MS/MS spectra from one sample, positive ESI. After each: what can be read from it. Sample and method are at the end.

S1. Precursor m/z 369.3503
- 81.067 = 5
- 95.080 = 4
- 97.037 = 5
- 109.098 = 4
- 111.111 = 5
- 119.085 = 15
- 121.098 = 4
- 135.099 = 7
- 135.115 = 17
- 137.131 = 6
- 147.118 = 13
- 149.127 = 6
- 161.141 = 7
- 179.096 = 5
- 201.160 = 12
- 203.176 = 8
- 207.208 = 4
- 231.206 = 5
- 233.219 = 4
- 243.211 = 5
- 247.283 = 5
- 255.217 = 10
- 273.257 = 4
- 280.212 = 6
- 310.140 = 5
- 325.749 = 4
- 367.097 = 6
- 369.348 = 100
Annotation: Small ions: 149.127 C6H17N2O2+, 119.085 C9H11+. Observed at 13.3 min.

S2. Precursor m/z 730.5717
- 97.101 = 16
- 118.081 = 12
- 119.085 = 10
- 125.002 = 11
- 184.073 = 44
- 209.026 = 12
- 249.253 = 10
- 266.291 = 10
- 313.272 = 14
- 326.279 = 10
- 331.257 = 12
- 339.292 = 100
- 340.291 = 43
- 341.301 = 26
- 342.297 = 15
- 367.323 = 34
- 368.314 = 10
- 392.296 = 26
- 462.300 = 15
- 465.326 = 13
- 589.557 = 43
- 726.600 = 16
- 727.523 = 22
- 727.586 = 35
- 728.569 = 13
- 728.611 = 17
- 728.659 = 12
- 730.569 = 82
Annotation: Small ions: 119.085 C9H11+, 97.101 C7H13+. Observed at 13.3 min.

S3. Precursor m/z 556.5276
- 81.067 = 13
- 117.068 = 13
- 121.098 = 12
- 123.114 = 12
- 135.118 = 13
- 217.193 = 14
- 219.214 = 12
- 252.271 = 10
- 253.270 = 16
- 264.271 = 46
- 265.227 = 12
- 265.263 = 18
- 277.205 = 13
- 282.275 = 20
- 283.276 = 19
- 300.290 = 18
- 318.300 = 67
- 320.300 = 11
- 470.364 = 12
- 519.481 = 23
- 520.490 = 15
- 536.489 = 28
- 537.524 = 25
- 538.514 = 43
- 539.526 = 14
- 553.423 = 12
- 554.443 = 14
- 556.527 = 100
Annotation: Ion formula probably C34H70NO4+. Observed at 13.3 min.

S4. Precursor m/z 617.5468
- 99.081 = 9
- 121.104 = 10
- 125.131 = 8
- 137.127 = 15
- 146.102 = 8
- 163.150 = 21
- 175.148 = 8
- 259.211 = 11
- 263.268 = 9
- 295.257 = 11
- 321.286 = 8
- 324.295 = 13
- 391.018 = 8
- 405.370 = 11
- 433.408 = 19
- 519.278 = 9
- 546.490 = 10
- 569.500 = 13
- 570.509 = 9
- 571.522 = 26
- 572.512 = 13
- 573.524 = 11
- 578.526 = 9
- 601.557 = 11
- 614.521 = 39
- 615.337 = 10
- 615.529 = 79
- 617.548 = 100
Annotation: Ion formula probably C38H74NaO4+. Observed at 13.3 min.

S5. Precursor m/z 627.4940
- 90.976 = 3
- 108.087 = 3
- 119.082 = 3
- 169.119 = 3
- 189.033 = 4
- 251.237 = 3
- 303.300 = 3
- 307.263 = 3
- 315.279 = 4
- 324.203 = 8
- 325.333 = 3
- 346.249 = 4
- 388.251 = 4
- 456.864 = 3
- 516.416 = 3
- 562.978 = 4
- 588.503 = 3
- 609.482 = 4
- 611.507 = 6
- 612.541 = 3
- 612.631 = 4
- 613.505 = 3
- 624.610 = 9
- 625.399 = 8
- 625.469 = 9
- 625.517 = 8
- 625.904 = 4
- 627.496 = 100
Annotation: Ion formula probably C40H67O5+. This scan alone may not settle the call. Observed at 13.3 min.

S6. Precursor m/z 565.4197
- 88.110 = 5
- 153.138 = 5 C9H17N2+
- 173.092 = 16 C7H13N2O3+
- 174.101 = 7
- 208.183 = 5
- 252.264 = 6
- 258.157 = 33
- 259.177 = 10
- 262.230 = 7
- 264.268 = 73 C18H34N+
- 265.249 = 21
- 282.285 = 19
- 299.288 = 5
- 330.252 = 25
- 347.333 = 6
- 377.365 = 5
- 405.372 = 27 C27H49O2+
- 415.338 = 5 C31H43+
- 526.499 = 5
- 527.481 = 7
- 529.511 = 9
- 544.509 = 41
- 545.510 = 29
- 546.514 = 18
- 548.499 = 6
- 549.525 = 10
- 562.497 = 11
- 565.424 = 100 precursor
Annotation: Ion formula probably C32H57N2O6+. Confidence 0.58. Observed at 13.4 min.
Possible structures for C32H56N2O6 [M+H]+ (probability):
  CCCCCCCCCCCCCCC(O)C(O)C(CO)NC(=O)C(Cc1ccccc1)NC(=O)OC(C)(C)C: 0.21
  not listed: 0.79

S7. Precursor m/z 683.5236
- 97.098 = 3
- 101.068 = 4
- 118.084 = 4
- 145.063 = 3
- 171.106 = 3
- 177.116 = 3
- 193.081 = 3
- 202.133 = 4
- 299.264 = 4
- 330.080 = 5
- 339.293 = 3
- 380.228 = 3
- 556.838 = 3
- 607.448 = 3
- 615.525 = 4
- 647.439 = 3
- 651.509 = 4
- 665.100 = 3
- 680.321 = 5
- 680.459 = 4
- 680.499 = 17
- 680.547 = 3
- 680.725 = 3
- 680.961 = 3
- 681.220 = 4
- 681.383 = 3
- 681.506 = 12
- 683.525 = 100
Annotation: Ion formula probably C43H71O6+. This scan alone may not settle the call. Observed at 13.4 min.

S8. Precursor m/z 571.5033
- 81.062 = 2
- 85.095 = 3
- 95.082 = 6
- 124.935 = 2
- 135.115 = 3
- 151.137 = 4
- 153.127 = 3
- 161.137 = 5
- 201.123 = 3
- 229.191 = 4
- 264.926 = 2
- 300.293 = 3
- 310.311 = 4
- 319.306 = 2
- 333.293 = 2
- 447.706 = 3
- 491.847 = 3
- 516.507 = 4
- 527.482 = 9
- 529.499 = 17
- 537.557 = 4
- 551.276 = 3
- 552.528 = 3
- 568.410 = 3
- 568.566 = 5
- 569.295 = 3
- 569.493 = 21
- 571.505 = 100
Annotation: Ion formula probably C33H67N2O5+. Another ion of the same compound would help confirm this. Observed at 13.4 min.

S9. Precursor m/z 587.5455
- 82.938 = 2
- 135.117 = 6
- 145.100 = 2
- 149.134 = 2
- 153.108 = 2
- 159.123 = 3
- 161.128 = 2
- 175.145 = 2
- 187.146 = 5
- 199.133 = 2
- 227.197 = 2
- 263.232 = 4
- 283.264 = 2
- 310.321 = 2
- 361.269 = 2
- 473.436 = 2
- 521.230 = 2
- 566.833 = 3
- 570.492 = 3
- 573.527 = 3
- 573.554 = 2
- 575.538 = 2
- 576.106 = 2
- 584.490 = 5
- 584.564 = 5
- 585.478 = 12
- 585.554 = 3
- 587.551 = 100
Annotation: Ion formula probably C36H72N2NaO2+. Another ion of the same compound would help confirm this. Observed at 13.5 min.

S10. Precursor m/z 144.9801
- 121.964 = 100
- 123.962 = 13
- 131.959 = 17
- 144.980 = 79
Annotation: Reads as inorganic or metal-containing ion. Confidence 0.80. Observed at 13.5 min.

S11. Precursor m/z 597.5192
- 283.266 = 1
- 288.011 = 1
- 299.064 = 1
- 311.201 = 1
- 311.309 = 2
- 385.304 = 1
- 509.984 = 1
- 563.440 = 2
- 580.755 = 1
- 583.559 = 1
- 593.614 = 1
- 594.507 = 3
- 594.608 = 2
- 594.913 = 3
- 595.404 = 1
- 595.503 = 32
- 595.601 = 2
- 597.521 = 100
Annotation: Tentative formulas, best first: C35H69N2O5+ (32% of fragment height). Observed at 13.6 min.

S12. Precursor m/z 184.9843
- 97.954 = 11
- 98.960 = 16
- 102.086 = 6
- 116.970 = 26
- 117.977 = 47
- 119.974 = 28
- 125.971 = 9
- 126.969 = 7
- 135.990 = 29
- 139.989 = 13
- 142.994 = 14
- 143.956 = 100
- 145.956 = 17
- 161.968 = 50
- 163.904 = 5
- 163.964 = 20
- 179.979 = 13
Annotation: Reads as inorganic or metal-containing ion. Confidence 0.80. Observed at 13.6 min.

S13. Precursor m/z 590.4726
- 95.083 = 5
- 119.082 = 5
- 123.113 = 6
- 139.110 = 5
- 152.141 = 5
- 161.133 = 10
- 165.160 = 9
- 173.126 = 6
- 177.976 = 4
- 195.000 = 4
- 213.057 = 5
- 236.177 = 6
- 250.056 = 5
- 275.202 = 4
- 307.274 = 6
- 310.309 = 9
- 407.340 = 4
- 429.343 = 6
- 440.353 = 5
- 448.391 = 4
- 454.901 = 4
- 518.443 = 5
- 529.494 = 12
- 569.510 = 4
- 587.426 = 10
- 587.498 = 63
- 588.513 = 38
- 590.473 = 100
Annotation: Ion formula probably C34H65NNaO5+. This scan alone may not settle the call. Observed at 13.7 min.

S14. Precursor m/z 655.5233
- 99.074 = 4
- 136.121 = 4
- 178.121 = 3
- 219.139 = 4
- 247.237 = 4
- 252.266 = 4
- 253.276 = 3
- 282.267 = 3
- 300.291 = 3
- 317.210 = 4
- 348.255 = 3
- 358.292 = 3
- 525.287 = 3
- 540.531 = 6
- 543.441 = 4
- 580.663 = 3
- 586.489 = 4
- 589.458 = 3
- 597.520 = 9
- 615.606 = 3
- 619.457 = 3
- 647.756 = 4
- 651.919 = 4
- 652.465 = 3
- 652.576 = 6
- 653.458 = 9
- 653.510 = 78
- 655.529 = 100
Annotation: Reads as inorganic or metal-containing ion. This scan alone may not settle the call. Confidence 0.77. Observed at 13.9 min.

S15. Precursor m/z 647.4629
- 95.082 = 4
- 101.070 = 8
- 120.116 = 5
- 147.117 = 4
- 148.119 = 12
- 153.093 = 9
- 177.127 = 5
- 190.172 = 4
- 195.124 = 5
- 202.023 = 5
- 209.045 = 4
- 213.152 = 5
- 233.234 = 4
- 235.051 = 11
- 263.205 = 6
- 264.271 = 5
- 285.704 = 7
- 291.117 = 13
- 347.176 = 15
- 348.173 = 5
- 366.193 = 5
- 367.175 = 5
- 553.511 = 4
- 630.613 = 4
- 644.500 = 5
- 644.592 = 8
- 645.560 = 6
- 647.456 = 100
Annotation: Small ions: 147.117 C11H15+. Observed at 13.9 min.

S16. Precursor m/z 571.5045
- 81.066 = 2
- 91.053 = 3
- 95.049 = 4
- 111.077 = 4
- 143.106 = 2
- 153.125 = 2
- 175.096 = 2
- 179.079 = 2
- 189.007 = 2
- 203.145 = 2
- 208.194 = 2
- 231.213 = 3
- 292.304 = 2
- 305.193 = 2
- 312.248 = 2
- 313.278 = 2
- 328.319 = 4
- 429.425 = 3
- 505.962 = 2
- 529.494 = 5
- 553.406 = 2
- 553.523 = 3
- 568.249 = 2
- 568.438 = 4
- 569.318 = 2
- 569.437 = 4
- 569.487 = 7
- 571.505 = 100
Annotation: Losses from the precursor: C2H2O to 529.494. Small ions: 95.049 C6H7O+. Tentative formulas, best first: C33H67N2O5+ (38% of fragment height). Observed at 13.9 min.

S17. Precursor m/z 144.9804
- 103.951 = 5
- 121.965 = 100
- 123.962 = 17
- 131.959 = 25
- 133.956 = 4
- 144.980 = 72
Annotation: Reads as inorganic or metal-containing ion. Confidence 0.80. Observed at 14.0 min.

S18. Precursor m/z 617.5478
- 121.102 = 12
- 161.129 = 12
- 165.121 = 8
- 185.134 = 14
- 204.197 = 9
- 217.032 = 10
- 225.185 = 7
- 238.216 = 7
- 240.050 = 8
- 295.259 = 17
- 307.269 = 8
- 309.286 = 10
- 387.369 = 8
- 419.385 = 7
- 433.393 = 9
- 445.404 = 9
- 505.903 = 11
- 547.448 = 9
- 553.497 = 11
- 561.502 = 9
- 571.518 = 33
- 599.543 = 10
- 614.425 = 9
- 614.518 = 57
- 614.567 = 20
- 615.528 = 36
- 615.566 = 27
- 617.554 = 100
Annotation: Ion formula probably C40H73O4+. Some main peaks are unassigned, so the spectrum may be mixed. Observed at 14.0 min.

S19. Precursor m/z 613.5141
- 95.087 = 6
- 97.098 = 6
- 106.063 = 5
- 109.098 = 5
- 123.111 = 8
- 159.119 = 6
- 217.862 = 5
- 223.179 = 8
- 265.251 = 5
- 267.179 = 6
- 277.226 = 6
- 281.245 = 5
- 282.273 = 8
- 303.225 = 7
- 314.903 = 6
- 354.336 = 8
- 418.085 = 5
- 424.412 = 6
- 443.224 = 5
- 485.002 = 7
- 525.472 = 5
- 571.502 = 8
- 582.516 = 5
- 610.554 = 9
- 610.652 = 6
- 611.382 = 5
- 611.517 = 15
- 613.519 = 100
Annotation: Ion formula probably C40H69O4+. This scan alone may not settle the call. Observed at 14.2 min.

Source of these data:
Source: Mus musculus
Instrument: maXis
Health: NASH, HCC, no IgA
Treatment: high-fat diet
Antibiotics: none
Method: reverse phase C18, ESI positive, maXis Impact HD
Time: 11 months
Genotype: Iga knockout
Strain: C57Bl/6
Extract: ethanol-water (9:1)
Material: feces
Study: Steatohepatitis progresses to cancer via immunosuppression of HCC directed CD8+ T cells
